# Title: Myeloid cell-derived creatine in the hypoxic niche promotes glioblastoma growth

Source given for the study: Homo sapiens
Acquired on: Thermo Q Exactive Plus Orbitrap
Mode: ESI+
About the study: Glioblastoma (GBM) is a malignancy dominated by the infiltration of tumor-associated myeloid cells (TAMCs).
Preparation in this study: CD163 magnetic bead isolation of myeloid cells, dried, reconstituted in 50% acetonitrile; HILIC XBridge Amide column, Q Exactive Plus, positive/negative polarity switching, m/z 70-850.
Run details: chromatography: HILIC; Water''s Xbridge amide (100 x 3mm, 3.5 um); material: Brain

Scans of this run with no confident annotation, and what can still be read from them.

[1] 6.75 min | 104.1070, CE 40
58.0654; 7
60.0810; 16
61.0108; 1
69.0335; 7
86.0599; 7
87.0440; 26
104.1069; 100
The ion is C5H14NO+. The spectrum may be mixed.

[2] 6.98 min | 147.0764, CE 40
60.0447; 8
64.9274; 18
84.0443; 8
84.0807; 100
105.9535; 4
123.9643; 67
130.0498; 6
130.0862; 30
C5H11N2O3+; most likely C5H10N2O3 as [M+H]+. No structure assigned. The spectrum may be mixed.

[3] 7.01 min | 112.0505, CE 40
57.0448; 1 = C2H5N2+
69.0447; 4 = C3H5N2+
70.0652; 2
94.0400; 1 = C4H4N3+
95.0240; 10 = C4H3N2O+
95.0601; 1
112.0505; 100 = C4H6N3O+ precursor
Tentatively Cytosine, N=c1ccnc(O)[nH]1 or a related isomer (C4H5N3O, [M+H]+). Class: Diazines. Confidence 0.64.
Possible structures for C4H5N3O [M+H]+ (probability): Cytosine, N=c1ccnc(O)[nH]1 (0.41) | none of these (0.59)

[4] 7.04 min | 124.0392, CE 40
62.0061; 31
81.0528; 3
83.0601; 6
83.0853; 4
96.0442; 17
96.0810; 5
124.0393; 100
Best ion formula, uncertain: C6H6NO2+. The spectrum may be mixed.

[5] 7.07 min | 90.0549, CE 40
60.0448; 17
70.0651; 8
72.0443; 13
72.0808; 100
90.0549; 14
The ion is C3H8NO2+.

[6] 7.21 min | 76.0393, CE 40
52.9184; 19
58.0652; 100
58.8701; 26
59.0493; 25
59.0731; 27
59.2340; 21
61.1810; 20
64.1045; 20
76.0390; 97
Best ion formula, uncertain: C2H6NO2+. Much of the strong signal is not assigned to this ion.

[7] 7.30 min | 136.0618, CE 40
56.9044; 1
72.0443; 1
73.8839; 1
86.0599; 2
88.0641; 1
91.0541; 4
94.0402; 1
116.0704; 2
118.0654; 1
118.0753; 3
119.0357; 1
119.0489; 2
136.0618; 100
Best ion formula, uncertain: C5H6N5+.

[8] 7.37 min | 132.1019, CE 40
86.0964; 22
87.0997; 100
C6H14NO2+; most likely C6H13NO2 as [M+H]+. No structure assigned. Much of the strong signal is not assigned to this ion.
